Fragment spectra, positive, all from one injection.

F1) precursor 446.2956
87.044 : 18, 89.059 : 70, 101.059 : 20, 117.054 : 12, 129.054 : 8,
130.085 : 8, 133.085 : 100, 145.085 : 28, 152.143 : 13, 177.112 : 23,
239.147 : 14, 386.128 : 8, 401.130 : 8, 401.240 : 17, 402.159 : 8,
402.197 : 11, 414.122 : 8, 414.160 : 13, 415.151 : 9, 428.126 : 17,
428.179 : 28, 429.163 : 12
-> Likely formula C19H40O10 ([M+NH4]+, ion C19H44NO10+). This scan alone may not settle the call. Retention time: 184 s.
Peak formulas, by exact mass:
- 87.044 C4H7O2+
- 89.059 C4H9O2+
- 101.059 C5H9O2+
- 117.054 C5H9O3+
- 129.054 C6H9O3+
- 133.085 C6H13O3+
- 145.085 C7H13O3+
- 152.143 C10H18N+
- 177.112 C8H17O4+
- 239.147 C10H23O6+
Ranked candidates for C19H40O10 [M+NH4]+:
- nonaethylene glycol monomethyl ether, COCCOCCOCCOCCOCCOCCOCCOCCOCCO, p=37%
- something else, p=63%

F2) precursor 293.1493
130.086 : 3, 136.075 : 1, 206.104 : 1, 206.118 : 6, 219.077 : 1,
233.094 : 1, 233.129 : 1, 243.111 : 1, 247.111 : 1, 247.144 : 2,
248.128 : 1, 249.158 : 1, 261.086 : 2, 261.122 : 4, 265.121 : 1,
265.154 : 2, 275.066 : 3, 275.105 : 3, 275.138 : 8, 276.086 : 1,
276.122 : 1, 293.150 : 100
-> Ion formula C15H21N2O4+; adduct and structure open. This scan alone may not settle the call. Retention time: 160 s.
Peak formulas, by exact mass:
- 130.086 C6H12NO2+ (C9H9NO2 lost)
- 136.075 C8H10NO+ (C7H11NO3 lost)
- 206.104 C11H14N2O2+•
- 243.111 C14H15N2O2+ (CH6O2 lost)
- 248.128 C14H18NO3+ (CH3NO lost)
- 249.158 C14H21N2O2+ (CO2 lost)
- 261.122 C14H17N2O3+ (CH4O lost)
- 265.154 C14H21N2O3+ (CO lost)
- 275.138 C15H19N2O3+ (H2O lost)
- 276.122 C15H18NO4+ (NH3 lost)
- 293.150 C15H21N2O4+ (precursor)

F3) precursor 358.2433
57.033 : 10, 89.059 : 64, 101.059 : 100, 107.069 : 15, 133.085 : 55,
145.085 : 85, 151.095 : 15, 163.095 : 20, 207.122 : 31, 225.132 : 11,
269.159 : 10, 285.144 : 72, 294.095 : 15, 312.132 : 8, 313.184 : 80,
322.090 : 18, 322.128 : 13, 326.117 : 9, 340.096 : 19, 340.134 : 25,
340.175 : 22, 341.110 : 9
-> Likely formula C15H32O8 ([M+NH4]+, ion C15H36NO8+). Retention time: 142 s.
Peak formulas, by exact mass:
- 57.033 C3H5O+
- 89.059 C4H9O2+
- 101.059 C5H9O2+
- 107.069 C4H11O3+
- 133.085 C6H13O3+
- 145.085 C7H13O3+
- 151.095 C6H15O4+
- 163.095 C7H15O4+ (C8H21NO4 lost)
- 225.132 C9H21O6+ (C6H15NO2 lost)
- 269.159 C11H25O7+ (C4H11NO lost)
- 313.184 C13H29O8+ (C2H7N lost)

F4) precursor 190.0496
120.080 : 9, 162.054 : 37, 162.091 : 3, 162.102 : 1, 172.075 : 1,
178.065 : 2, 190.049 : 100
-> Likely formula C10H7NO3 ([M+H]+, ion C10H8NO3+). This scan alone may not settle the call. Retention time: 151 s.
Peak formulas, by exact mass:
- 162.054 C9H8NO2+ (CO lost)
- 190.049 C10H8NO3+ (precursor)
Ranked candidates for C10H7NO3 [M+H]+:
- Kynurenic acid, O=C(O)c1cc(=O)c2ccccc2[nH]1, p=39%
- (8-hydroxyquinolin-2-yl) formate, O=COc1ccc2cccc(O)c2n1, p=7%
- 8-hydroxy-2-methylquinoline-5,6-dione, Cc1ccc2c(n1)C(O)=CC(=O)C2=O, p=4%
- something else, p=50%

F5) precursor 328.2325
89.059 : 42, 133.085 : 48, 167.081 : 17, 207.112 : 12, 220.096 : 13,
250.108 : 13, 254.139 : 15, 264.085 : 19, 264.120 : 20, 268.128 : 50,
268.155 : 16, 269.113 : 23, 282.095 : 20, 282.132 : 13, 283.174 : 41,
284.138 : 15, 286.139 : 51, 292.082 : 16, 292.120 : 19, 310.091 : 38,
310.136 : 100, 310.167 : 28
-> Tentative composition C14H34NO7+. This scan alone may not settle the call. Retention time: 137 s.

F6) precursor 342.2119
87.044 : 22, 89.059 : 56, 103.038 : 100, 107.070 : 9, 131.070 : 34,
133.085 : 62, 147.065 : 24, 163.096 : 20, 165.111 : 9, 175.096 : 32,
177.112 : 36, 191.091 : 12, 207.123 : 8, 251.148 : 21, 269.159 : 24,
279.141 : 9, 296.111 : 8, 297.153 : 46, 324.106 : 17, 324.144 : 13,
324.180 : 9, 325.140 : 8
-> Tentatively CCOC(=O)COCCOCCOCCOCCOCCO or a related isomer (C14H28O8, [M+NH4]+). Retention time: 159 s.
Peak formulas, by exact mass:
- 87.044 C4H7O2+
- 89.059 C4H9O2+
- 103.038 C4H7O3+
- 107.070 C4H11O3+
- 131.070 C6H11O3+
- 133.085 C6H13O3+
- 147.065 C6H11O4+ (C8H21NO4 lost)
- 163.096 C7H15O4+ (C7H17NO4 lost)
- 165.111 C7H17O4+ (C7H15NO4 lost)
- 175.096 C8H15O4+ (C6H17NO4 lost)
- 177.112 C8H17O4+ (C6H15NO4 lost)
- 207.123 C9H19O5+ (C5H13NO3 lost)
- 251.148 C11H23O6+ (C3H9NO2 lost)
- 269.159 C11H25O7+ (C3H7NO lost)
- 297.153 C12H25O8+ (C2H7N lost)
Ranked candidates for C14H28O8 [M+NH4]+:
- CCOC(=O)COCCOCCOCCOCCOCCO, p=42%
- something else, p=58%

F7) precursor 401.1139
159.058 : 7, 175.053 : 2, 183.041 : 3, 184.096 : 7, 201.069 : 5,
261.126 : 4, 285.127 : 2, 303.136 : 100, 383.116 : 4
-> Tentatively S-acetylphosphopantotheine, CC(=O)SCCNC(=O)CCNC(=O)C(O)C(C)(C)COP(=O)(O)O (C13H25N2O8PS, [M+H]+). Retention time: 148 s.
Peak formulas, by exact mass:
- 159.058 C6H11N2OS+
- 184.096 C9H14NO3+
- 201.069 C8H13N2O2S+
- 261.126 C11H21N2O3S+ (C2H5O5P lost)
- 303.136 C13H23N2O4S+ (H3PO4 lost)
Ranked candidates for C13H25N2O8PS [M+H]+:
- S-acetylphosphopantotheine, CC(=O)SCCNC(=O)CCNC(=O)C(O)C(C)(C)COP(=O)(O)O, p=66%
- something else, p=34%

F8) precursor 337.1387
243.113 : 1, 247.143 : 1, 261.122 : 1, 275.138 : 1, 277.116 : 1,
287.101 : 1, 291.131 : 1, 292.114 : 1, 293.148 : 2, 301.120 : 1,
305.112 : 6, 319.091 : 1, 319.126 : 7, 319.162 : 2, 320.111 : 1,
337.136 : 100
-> Tentative composition C16H21N2O6+. Retention time: 151 s.

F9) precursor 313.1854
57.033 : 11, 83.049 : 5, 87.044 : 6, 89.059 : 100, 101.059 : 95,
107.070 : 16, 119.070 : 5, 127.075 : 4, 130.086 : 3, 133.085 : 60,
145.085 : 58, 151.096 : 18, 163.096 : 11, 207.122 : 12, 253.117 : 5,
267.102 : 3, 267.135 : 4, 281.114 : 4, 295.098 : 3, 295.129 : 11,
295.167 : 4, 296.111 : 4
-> Formula candidates: C13H29O8+ 0.56. Top candidate: [M+H]+ of C13H28O8. If C13H29O8+: fragment formulas: 207.122 C9H19O5+, 163.096 C7H15O4+, 151.096 C6H15O4+, 145.085 C7H13O3+, 133.085 C6H13O3+, 127.075 C7H11O2+, 119.070 C5H11O3+, 107.070 C4H11O3+, 101.059 C5H9O2+, 89.059 C4H9O2+, 87.044 C4H7O2+, 83.049 C5H7O+, 57.033 C3H5O+. Retention time: 142 s.

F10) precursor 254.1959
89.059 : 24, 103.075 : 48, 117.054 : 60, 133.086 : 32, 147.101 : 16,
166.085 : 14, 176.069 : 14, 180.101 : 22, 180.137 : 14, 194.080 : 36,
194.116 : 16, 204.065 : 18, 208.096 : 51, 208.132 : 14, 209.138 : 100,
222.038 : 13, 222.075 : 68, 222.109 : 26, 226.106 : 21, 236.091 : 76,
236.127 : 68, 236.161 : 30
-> Tentative composition C11H28NO5+. This scan alone may not settle the call. Retention time: 153 s.

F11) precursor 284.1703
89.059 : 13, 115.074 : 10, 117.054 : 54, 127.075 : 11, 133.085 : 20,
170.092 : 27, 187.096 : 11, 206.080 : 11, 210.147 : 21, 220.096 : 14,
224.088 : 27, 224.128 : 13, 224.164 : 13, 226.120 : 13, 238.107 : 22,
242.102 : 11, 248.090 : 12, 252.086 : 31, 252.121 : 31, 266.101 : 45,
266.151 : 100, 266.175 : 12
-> Ion formula C11H26NO7+; adduct and structure open. This scan alone may not settle the call. Retention time: 183 s.

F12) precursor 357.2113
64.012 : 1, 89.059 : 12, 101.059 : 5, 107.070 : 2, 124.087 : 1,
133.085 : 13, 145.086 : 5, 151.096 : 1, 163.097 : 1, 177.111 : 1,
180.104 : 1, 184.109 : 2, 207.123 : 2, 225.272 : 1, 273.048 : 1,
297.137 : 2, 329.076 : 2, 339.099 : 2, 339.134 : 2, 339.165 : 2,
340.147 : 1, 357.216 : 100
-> By mass alone: 163.097 C8H11N4+, 151.096 C6H15O4+, 145.086 C7H13O3+, 133.085 C6H13O3+, 107.070 C4H11O3+, 101.059 C5H9O2+, 89.059 C4H9O2+. Formula candidates: C15H33O9+ 0.41. Retention time: 163 s.

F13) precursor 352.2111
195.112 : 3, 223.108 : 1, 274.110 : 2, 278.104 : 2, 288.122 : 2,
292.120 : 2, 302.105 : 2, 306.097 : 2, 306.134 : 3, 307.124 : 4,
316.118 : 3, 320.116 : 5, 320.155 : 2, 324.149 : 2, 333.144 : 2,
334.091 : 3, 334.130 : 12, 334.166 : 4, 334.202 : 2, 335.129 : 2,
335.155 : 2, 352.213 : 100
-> Unknown. Retention time: 167 s.

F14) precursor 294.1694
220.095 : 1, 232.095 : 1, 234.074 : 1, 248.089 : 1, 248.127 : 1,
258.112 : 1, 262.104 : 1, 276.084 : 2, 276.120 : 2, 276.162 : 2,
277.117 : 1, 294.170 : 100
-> Tentative composition C16H24NO4+. Another ion of the same compound would help confirm this. Retention time: 144 s.

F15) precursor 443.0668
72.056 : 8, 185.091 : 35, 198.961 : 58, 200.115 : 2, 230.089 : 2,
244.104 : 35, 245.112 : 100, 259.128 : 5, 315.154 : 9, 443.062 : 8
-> Formula candidates: C18H20ClN2O7S+ 0.10. Retention time: 168 s.

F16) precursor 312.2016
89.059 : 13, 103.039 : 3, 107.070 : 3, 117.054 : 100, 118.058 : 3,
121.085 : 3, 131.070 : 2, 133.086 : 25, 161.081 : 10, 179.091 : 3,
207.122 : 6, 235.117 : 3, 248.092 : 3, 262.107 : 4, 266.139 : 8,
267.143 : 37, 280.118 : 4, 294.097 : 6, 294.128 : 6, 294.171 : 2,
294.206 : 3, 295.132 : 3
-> Likely formula C13H26O7 ([M+NH4]+, ion C13H30NO7+). Retention time: 182 s.
Peak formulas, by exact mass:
- 89.059 C4H9O2+
- 117.054 C5H9O3+ (C8H21NO4 lost)
- 133.086 C6H13O3+ (C7H17NO4 lost)
- 161.081 C7H13O4+ (C6H17NO3 lost)
- 207.122 C9H19O5+ (C4H11NO2 lost)
- 267.143 C11H23O7+ (C2H7N lost)
Ranked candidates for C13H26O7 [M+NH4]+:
- CCOCCOCCOCCOCCOCC(=O)OC, p=8%
- CCOC(=O)CCOCCOCCOCCOCCO, p=7%
- something else, p=85%

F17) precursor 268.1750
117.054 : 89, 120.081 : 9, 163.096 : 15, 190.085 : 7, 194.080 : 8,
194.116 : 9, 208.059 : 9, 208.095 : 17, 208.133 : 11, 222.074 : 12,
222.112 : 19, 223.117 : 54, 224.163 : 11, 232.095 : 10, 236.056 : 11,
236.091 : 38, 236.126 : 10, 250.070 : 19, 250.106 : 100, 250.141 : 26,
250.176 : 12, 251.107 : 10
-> Ion formula C11H26NO6+; adduct and structure open. This scan alone may not settle the call. Retention time: 150 s.

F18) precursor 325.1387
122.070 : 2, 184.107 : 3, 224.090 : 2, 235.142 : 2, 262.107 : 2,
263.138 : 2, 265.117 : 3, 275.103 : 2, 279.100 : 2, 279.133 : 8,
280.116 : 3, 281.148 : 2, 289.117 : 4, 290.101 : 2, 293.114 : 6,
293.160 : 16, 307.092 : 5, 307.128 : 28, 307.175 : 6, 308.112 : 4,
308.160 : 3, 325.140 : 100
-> Likely formula C15H20N2O6 ([M+H]+, ion C15H21N2O6+). Retention time: 134 s.
Peak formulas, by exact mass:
- 224.090 C11H14NO4+ (C4H7NO2 lost)
- 235.142 C13H19N2O2+ (C2H2O4 lost)
- 262.107 C14H16NO4+ (CH5NO2 lost)
- 263.138 C14H19N2O3+ (CH2O3 lost)
- 265.117 C13H17N2O4+ (C2H4O2 lost)
- 279.133 C14H19N2O4+ (CH2O2 lost)
- 280.116 C14H18NO5+ (CH3NO lost)
- 281.148 C14H21N2O4+ (CO2 lost)
- 289.117 C15H17N2O4+ (2 H2O lost)
- 290.101 C15H16NO5+ (H2O + NH3 lost)
- 307.128 C15H19N2O5+ (H2O lost)
- 308.112 C15H18NO6+ (NH3 lost)
- 325.140 C15H21N2O6+ (precursor)

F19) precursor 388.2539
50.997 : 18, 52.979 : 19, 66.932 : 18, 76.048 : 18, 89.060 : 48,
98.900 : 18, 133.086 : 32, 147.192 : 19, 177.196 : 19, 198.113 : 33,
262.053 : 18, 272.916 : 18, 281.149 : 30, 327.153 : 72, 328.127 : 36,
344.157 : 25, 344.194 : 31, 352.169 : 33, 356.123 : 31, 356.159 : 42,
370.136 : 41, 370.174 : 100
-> Tentative composition C16H38NO9+. This scan alone may not settle the call. Retention time: 175 s.

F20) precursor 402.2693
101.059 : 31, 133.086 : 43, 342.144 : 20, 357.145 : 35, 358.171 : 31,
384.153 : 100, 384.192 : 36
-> Tentative composition C17H40NO9+. This scan alone may not settle the call. Retention time: 162 s.

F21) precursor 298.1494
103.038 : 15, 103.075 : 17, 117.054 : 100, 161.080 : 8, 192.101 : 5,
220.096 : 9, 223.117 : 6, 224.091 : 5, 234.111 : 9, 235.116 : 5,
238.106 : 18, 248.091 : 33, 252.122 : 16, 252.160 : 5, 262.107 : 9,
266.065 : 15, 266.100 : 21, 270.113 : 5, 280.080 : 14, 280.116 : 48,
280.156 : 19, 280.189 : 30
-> Tentative composition C11H24NO8+. Retention time: 186 s.

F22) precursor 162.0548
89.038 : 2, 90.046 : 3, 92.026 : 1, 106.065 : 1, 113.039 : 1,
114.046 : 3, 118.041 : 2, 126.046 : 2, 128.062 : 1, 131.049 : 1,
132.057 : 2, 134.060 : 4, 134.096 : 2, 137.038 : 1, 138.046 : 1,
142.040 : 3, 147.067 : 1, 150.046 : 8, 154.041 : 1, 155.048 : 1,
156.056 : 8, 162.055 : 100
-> Ion formula C9H8NO2+; adduct and structure open. Retention time: 149 s.

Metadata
Source given for the study: environmental samples
MS platform: LTQ Orbitrap Elite
Sample: method: LC-MS/MS positive mode, LTQ Orbitrap Elite; site: Border Field; setting: surf zone; extract: PPL solid-phase extraction; latitude and longitude as deposited: 32.54 N, 117.13 W; material: seawater or river water
Title: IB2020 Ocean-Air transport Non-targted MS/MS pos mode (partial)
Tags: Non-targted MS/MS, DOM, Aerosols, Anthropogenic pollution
